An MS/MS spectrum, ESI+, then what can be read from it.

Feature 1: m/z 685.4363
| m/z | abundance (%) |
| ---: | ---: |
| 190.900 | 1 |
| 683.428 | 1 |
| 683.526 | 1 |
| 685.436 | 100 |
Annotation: Reads as siloxane background ion. This scan alone may not settle the call. Observed at 672 s.

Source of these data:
Organism: Acinonyx jubatus
Acquired on: maXis
Health: healthy
Material: feces
Treatment: Special Beef diet
Data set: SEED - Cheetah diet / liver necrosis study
